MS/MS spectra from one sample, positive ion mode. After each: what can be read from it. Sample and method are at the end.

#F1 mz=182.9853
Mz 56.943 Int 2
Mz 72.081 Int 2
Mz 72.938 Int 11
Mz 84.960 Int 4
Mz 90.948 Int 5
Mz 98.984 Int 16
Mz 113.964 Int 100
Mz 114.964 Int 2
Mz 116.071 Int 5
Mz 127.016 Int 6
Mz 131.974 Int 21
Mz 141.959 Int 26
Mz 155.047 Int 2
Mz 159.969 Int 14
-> Likely inorganic or metal-containing ion. Estimated probability 0.80. Retention time: 2.4 min.

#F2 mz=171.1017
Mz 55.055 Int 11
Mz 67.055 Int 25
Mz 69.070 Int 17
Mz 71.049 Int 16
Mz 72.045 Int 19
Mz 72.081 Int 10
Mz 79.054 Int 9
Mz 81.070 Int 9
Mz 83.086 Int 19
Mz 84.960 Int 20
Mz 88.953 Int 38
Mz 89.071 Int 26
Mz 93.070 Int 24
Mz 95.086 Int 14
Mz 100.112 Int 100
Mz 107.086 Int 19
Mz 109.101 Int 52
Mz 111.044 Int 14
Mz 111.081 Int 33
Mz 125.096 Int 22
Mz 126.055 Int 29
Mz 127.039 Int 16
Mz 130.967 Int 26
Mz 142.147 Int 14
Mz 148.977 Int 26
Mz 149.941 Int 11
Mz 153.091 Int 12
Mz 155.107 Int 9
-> Mass differences fit H2O to 153.091, CH2O2 to 125.096, C2H4O2 to 111.081, CH2O2 + H2O to 107.086. Assigned ions: 125.096 C8H13O+, 111.081 C7H11O+, 109.101 C8H13+, 93.070 C7H9+, 83.086 C6H11+, 67.055 C5H7+. C9H15O3+; most likely C9H14O3 as [M+H]+. No structure assigned. Retention time: 2.5 min.

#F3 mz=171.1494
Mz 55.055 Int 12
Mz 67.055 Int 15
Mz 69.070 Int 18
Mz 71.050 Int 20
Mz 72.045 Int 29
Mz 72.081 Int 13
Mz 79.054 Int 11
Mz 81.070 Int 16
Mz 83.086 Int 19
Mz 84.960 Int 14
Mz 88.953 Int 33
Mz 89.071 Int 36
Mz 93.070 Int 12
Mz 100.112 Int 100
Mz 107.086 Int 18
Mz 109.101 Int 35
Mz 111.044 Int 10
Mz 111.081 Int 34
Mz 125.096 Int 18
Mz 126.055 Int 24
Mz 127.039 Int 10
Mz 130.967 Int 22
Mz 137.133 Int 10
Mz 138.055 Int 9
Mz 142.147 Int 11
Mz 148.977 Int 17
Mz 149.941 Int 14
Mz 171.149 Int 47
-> Peaks explained: 109.101 C8H13+, 100.112 C6H14N+, 89.071 C3H9N2O+. C9H19N2O+; most likely C9H18N2O as [M+H]+. No structure assigned. Estimated probability 0.82. Retention time: 2.5 min.

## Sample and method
Organism: Homo sapiens
Acquired on: Q Exactive
Material: human milk
Repository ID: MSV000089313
